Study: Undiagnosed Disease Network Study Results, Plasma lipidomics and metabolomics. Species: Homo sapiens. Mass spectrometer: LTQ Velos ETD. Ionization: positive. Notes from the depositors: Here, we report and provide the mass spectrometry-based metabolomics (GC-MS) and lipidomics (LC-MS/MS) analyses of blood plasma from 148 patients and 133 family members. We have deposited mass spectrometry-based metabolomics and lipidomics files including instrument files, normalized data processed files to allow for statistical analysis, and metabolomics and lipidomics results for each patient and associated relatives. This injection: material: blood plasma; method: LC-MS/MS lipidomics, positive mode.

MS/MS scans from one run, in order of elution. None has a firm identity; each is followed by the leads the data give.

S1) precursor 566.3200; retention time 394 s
<104.1071, 2>
<146.9823, 54> [C2H5NaO4P+]
<361.2749, 17> [C23H37O3+]
<383.2569, 26>
<507.2497, 100> [C25H41NaO7P+ loss of C3H9N]
<566.3238, 21> [C28H50NNaO7P+ precursor]
-> Probably LPC 20:4, C28H50NO7P, as [M+Na]+. Confidence 0.89.

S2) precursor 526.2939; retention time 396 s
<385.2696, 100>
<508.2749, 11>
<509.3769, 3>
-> Tentative composition C27H45NO7P+. A better scan would help confirm this.

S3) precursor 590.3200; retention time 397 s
<104.1071, 39> [C5H14NO+]
<121.0649, 7> [C8H9O+]
<131.0707, 3>
<133.0863, 41>
<146.9822, 5> [C2H5NaO4P+]
<147.0807, 4> [C10H11O+]
<165.0914, 13> [C10H13O2+]
<177.1125, 13>
<209.1176, 7> [C12H17O3+]
<247.2063, 15> [C17H27O+]
<273.2216, 3>
<291.2325, 36> [C19H31O2+]
<335.2586, 4> [C21H35O3+]
<407.2559, 3>
<447.2604, 6>
<531.2493, 100> [C27H41NaO7P+ loss of C3H9N]
<573.4008, 5>
<590.3223, 6> [C30H50NNaO7P+ precursor]
-> Tentatively the lipid LPC 22:6 (C30H50NO7P, [M+Na]+). Confidence 0.63.

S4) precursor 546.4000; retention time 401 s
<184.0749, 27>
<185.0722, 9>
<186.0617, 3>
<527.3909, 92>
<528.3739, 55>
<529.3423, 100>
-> Ion formula C29H56NO8+; adduct and structure open. A better scan would help confirm this. Some main peaks are unassigned, so the spectrum may be mixed.

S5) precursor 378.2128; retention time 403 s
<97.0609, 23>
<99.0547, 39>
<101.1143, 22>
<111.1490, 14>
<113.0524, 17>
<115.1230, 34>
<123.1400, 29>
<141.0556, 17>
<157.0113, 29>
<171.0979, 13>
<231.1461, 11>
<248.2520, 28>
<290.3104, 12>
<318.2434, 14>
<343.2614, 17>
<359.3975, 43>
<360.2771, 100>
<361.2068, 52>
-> Fragments with one fitting formula: 141.0556 C7H9O3+, 115.1230 C6H15N2+.

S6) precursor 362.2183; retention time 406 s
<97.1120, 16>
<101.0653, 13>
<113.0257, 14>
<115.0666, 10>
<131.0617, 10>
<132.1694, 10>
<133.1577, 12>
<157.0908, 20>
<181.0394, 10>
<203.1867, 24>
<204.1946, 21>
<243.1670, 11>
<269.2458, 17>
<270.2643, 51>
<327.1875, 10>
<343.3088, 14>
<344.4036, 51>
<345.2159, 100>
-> Ion formula C17H32NO7+; adduct and structure open. A better scan would help confirm this.

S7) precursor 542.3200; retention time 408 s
<104.1072, 42> [C5H14NO+]
<146.9823, 5> [C2H5NaO4P+]
<337.2749, 2>
<483.2498, 100> [C23H41NaO7P+ loss of C3H9N]
<542.3237, 19> [C26H50NNaO7P+ precursor]
-> Likely formula C26H50NO7P ([M+Na]+, ion C26H50NNaO7P+). Likely class: Glycerophospholipids. Confidence 0.96.

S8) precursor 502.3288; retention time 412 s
<125.0004, 2> [C2H6O4P+]
<163.0162, 4> [C5H8O4P+]
<181.0267, 2> [C5H10O5P+]
<184.0741, 1> [C5H15NO4P+]
<263.2382, 1>
<361.2753, 1> [C23H37O3+ loss of C3H12NO3P]
<443.2579, 15> [C23H40O6P+ loss of C3H9N]
<444.2612, 2>
<502.3311, 100> [C26H49NO6P+ precursor]
-> Tentative composition C26H49NO6P+. Confidence 0.88.

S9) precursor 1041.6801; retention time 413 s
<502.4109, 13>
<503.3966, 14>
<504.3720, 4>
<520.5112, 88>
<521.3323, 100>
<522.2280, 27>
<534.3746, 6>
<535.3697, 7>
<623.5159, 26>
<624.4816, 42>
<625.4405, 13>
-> Tentative composition C52H101N2O14P2+. What was isolated is the M+2 isotope of that ion.

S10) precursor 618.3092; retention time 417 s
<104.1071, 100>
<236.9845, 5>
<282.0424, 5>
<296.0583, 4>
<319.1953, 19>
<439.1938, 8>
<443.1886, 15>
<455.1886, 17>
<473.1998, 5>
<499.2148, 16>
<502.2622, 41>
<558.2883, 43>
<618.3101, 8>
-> Neutral losses: C2H4O2 to 558.2883. Fragments with one fitting formula: 104.1071 C5H14NO+. Often a marker: 104.1071 (choline); isomers are possible.

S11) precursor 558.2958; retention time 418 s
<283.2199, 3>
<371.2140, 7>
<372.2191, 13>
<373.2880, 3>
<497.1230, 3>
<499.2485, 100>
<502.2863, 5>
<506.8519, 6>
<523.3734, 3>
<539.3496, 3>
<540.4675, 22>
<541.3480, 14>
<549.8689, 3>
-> Probably LPC 18:2, C26H50NO7P, as [M+K]+. Another ion of the same compound would help confirm this. Confidence 0.79.

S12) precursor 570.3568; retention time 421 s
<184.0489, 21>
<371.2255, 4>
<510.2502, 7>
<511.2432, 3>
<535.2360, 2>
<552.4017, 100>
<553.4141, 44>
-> Ion formula C30H53NO7P+; adduct and structure open. A better scan would help confirm this. Some main peaks are unassigned, so the spectrum may be mixed.

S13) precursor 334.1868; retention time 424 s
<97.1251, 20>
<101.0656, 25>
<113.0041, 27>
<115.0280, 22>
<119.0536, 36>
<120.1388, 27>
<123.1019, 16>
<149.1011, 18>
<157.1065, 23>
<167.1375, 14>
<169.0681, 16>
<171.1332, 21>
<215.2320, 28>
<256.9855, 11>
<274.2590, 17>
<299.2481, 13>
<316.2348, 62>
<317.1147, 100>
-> Ion formula C15H28NO7+; adduct and structure open. A better scan would help confirm this.

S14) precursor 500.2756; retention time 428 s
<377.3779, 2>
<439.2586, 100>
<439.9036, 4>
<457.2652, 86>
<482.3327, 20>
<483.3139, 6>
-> Ion formula C23H44NNaO7P+; adduct and structure open. Another ion of the same compound would help confirm this.

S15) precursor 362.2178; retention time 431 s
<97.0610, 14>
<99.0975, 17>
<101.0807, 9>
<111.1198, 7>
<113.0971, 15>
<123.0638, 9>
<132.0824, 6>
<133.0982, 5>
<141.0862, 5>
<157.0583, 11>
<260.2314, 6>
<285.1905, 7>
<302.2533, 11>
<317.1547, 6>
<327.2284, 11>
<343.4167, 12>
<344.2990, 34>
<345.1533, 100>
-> Ion formula C17H32NO7+; adduct and structure open. A better scan would help confirm this. Some main peaks are unassigned, so the spectrum may be mixed.

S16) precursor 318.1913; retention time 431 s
<95.0999, 5>
<97.0934, 11>
<99.0545, 20>
<101.0724, 6>
<109.0867, 6>
<113.1113, 6>
<115.0768, 6>
<123.1357, 4>
<127.1315, 5>
<141.1667, 4>
<155.0984, 4>
<157.0532, 35> [C10H7NO+•]
<169.1685, 9>
<183.2199, 5>
<243.2215, 8>
<283.1357, 9>
<300.3491, 15>
<301.1652, 100> [C15H25O6+ loss of NH3]
-> Tentative composition C15H28NO6+. Confidence 0.54.

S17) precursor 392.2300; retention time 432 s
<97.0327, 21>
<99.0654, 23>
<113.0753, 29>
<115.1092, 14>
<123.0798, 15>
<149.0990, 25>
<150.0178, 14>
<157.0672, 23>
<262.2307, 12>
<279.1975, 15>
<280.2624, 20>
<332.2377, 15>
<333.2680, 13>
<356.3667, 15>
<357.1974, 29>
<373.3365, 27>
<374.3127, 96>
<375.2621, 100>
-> Tentative composition C18H34NO8+. A better scan would help confirm this.

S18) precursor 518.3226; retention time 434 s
<146.9824, 99> [C2H5NaO4P+]
<313.2751, 71> [C19H37O3+]
<335.2569, 4>
<459.2502, 100> [C21H41NaO7P+ loss of C3H9N]
<518.3239, 21> [C24H50NNaO7P+ precursor]
-> Tentatively the lipid LPC 16:0 (C24H50NO7P, [M+Na]+). Confidence 0.64.

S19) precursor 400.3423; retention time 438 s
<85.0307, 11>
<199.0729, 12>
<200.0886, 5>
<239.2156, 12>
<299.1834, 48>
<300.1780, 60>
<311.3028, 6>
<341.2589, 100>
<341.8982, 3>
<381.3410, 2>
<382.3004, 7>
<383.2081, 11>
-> Ion formula C23H46NO4+; adduct and structure open. A better scan would help confirm this.

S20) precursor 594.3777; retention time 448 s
<184.0382, 100> [C4H11NO5P+]
<534.2839, 14>
<535.2836, 18>
<576.4490, 3>
-> Ion formula C29H57NO9P+; adduct and structure open. A better scan would help confirm this. Confidence 0.97.

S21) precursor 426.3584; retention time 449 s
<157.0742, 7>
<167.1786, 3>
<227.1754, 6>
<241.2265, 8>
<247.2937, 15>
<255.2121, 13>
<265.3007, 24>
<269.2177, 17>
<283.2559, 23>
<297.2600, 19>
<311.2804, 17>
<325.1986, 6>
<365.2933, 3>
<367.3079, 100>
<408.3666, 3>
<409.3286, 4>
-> Tentative composition C25H48NO4+.

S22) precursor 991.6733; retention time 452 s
<478.3659, 16> [C25H53NO5P+]
<496.3755, 100> [C25H55NO6P+]
<497.2974, 6>
<510.3853, 7>
<599.4552, 39>
<600.4338, 3>
-> Ion formula C48H101N2O14P2+; adduct and structure open. A better scan would help confirm this. Confidence 0.96.

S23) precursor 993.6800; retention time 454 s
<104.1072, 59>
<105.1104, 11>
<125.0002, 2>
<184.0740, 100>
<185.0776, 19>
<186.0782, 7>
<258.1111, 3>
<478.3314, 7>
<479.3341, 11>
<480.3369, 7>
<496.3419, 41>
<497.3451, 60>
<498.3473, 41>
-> Ion formula C48H101N2O14P2+; adduct and structure open. What was isolated is the M+2 isotope of that ion. Confidence 0.92.

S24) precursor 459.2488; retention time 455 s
<146.9823, 23> [C2H5NaO4P+]
<176.9929, 1>
<257.2495, 1>
<313.2749, 18> [C19H37O3+ loss of C2H4NaO4P]
<335.2556, 1>
<415.2236, 3>
<459.2499, 100> [C21H41NaO7P+ precursor]
-> [M+Na]+ of C21H41O7P; a weak lead is C=COP(=O)(O)OCC(O)COC(=O)CCCCCCCCCCCCCCC or something close to it. Confidence 0.51.
Candidates for C21H41O7P [M+Na]+, with the chance of each: C=COP(=O)(O)OCC(O)COC(=O)CCCCCCCCCCCCCCC (0.25) | CCCCCCCCCCCCCCCC(=O)OCC(O)COP1(=O)OCCO1 (in silico) (0.10) | none of these (0.65)

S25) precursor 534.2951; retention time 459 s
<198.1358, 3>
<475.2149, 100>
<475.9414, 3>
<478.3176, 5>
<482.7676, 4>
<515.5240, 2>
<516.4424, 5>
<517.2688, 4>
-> Ion formula C24H50KNO7P+; adduct and structure open. A better scan would help confirm this. Some main peaks are unassigned, so the spectrum may be mixed.
